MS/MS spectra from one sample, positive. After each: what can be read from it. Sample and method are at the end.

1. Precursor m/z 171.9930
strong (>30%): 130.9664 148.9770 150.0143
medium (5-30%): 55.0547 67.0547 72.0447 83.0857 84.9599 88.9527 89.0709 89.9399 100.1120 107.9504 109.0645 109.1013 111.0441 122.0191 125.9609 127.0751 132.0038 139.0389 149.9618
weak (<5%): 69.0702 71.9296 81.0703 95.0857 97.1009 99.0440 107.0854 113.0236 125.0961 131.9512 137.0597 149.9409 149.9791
Likely iron adduct ion: FeC4H8N2O2+. A better scan would help confirm this. Confidence 0.92. Retention time: 6 s.

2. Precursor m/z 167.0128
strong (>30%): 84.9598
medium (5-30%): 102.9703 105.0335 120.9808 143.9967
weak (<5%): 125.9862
Reads as inorganic or metal-containing ion. Confidence 0.80. Retention time: 8 s.

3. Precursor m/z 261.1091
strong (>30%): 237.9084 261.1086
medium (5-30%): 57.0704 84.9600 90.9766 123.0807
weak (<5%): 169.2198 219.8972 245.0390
The ion is C13H18NaO4+. This ion alone may not settle the call. Retention time: 7 s.

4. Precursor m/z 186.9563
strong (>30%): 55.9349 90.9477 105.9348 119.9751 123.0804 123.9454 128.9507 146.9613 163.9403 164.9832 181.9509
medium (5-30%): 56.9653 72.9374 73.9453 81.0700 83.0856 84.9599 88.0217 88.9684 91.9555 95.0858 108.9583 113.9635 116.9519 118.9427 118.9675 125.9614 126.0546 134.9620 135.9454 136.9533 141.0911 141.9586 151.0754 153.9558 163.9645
Reads as inorganic or metal-containing ion. Confidence 0.80. Retention time: 5 s.

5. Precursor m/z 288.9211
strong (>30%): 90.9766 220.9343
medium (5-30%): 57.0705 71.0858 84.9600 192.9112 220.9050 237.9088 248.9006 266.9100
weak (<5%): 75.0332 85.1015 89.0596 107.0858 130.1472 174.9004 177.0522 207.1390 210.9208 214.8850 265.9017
Reads as inorganic or metal-containing ion. Confidence 0.80. Retention time: 6 s.

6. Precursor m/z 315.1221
strong (>30%): 149.0598 [C9H9O2+ (piece *CCOC(=O)c1ccccc1)]
medium (5-30%): 105.0335 [C7H5O+ benzoyl] 150.0632
Likely Diethylene glycol dibenzoate, O=C(OCCOCCOC(=O)c1ccccc1)c1ccccc1 (C18H18O5, [M+H]+). Confidence 0.84. Retention time: 12 s.
Ranked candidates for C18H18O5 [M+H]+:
Diethylene glycol dibenzoate, O=C(OCCOCCOC(=O)c1ccccc1)c1ccccc1, p=0.84
none of these, p=0.16

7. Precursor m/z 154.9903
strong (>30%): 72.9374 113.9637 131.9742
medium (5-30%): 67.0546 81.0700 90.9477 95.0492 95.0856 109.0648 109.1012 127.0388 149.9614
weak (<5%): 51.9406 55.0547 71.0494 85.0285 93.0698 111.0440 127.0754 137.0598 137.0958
Likely iron adduct ion: FeC4H7N2O+. Confidence 0.95. Retention time: 10 s.

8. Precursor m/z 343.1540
strong (>30%): 105.0336 [C7H5O+] 163.0755 [C10H11O2+]
medium (5-30%): 164.0784
Tentatively Di(propylene glycol) dibenzoate, CC(COCC(C)OC(=O)c1ccccc1)OC(=O)c1ccccc1 (C20H22O5, [M+H]+). Confidence 0.61. Retention time: 4 s.
Ranked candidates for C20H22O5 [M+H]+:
Di(propylene glycol) dibenzoate, CC(COCC(C)OC(=O)c1ccccc1)OC(=O)c1ccccc1, p=0.61
2-(2-benzoyloxypropoxy)propyl benzoate, CC(COC(=O)c1ccccc1)OCC(C)OC(=O)c1ccccc1, p=0.11
3-(3-benzoyloxypropoxy)propyl benzoate, O=C(OCCCOCCCOC(=O)c1ccccc1)c1ccccc1, p=0.10
2-(1-benzoyloxypropan-2-yloxy)propyl benzoate, CC(COC(=O)c1ccccc1)OC(C)COC(=O)c1ccccc1, p=0.09
none of these, p=0.09

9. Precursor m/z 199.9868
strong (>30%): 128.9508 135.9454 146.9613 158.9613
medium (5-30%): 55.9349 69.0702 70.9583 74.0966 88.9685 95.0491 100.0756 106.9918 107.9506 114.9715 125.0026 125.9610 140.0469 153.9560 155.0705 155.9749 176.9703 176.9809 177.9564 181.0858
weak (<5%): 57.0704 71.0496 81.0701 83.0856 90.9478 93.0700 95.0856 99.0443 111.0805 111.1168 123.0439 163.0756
Reads as inorganic or metal-containing ion. Confidence 0.80. Retention time: 6 s.

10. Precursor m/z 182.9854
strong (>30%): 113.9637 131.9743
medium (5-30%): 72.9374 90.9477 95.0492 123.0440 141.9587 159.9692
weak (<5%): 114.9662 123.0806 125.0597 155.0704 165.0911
Reads as inorganic or metal-containing ion. Confidence 0.80. Retention time: 5 s.

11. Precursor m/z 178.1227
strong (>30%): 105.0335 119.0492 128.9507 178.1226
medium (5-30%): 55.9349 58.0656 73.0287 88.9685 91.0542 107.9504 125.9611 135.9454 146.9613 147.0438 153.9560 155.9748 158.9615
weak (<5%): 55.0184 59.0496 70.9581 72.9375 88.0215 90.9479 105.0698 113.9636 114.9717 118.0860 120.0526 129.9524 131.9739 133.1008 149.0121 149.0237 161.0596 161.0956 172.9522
Likely formula C11H16NO ([M]+, ion C11H16NO+). Retention time: 5 s.

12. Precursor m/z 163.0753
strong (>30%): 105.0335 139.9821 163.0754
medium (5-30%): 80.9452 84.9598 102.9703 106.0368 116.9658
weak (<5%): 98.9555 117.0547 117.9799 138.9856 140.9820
The ion is C10H11O2+. May be an in-source fragment. Retention time: 8 s.

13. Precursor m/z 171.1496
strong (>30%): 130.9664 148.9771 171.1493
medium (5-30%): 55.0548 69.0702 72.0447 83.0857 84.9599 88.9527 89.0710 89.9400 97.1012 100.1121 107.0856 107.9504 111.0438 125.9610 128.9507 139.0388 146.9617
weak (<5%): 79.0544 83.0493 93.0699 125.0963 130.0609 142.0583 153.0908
Best ion formula, uncertain: C9H19N2O+. Some main peaks are unassigned, so the spectrum may be mixed. Retention time: 7 s.

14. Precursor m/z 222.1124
strong (>30%): 58.0656 [C3H8N+] 73.0287 [C3H5O2+] 90.9766 119.0491 [C8H7O+] 178.1226 [C11H16NO+ (loss of CO2)] 222.1125 [precursor]
medium (5-30%): 57.0704 [C4H9+] 89.0597 91.0542 [C7H7+] 99.0443 [C5H7O2+] 107.0855 [C8H11+] 111.0806 [C7H11O+] 135.0441 [C8H7O2+ (loss of C4H9NO)] 149.0233 [C8H5O3+ (loss of C4H11N)] 161.0959 [C11H13O+ (loss of CH3NO2)] 163.0391 [C9H7O3+ (loss of C3H9N)] 163.0750 [C10H11O2+ (loss of C2H5NO)] 165.0910 [C10H13O2+ (loss of C2H3NO)] 176.9812 199.9962
weak (<5%): 81.0703 83.0493 95.0490 [C6H7O+] 95.0852 105.0336 [C7H5O+] 105.0699 109.0648 121.0648 [C8H9O+] 133.0858 137.0597 137.0960 145.1013 163.1119 175.1484 193.1577 205.1218
Best ion formula, uncertain: C12H16NO3+. Confidence 0.61. Retention time: 7 s.

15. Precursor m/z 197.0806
strong (>30%): 105.0337 [C7H5O+ (loss of C3H8O3)] 126.9556 137.0601 [C8H9O2+ (loss of C2H4O2)] 151.0392 [C8H7O3+ (loss of C2H6O)] 174.9850 179.0710 [C10H11O3+ (loss of H2O)]
medium (5-30%): 57.0704 [C4H9+] 73.0287 [C3H5O2+] 81.0703 [C6H9+] 84.9599 85.0286 [C4H5O2+] 91.0543 [C7H7+] 93.0701 [C7H9+] 95.0492 [C6H7O+] 95.0855 [C7H11+] 99.0442 [C5H7O2+ (loss of C5H6O2)] 107.0856 [C8H11+ (loss of C2H2O4)] 109.0647 [C7H9O+ (loss of C3H4O3)] 109.1011 [C8H13+ (loss of C2O4)] 113.9636 125.0599 [C7H9O2+ (loss of C3H4O2)] 125.9642 126.9721 131.9507 131.9751 133.1013 133.9503 137.0955 144.9666 149.9615 151.0753 [C9H11O2+ (loss of CH2O2)] 156.9652 172.9525 172.9774 179.1071 197.0802 [precursor]
The ion is C10H13O4+. Confidence 1.00. Retention time: 4 s.
Ranked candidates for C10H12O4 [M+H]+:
Cantharidin, CC12C(=O)OC(=O)C1(C)C1CCC2O1, p=0.25
Furanone A, CCCC1=C(C=CC(=O)O)C(=O)CO1, p=0.04
7-methyl-2,8-dioxatricyclo[5.4.0.01,4]undecane-3,9-dione, CC12CCC3C(=O)OC31CCC(=O)O2, p=0.04
none of these, p=0.67

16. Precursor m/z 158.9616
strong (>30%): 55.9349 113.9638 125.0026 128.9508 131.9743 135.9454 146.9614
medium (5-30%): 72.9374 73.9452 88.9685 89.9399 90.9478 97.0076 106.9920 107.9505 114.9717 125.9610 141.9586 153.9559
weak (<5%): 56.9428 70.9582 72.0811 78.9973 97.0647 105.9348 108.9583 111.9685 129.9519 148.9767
Reads as inorganic or metal-containing ion. Confidence 0.80. Retention time: 5 s.

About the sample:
Organism or sample type: Homo sapiens
Mass spectrometer: Q Exactive
Study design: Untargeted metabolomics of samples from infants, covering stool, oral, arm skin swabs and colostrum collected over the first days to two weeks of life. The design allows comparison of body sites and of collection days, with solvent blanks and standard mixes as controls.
Extract: ethanol-water (9:1)
Material: arm skin swab
Time: day 6
Method: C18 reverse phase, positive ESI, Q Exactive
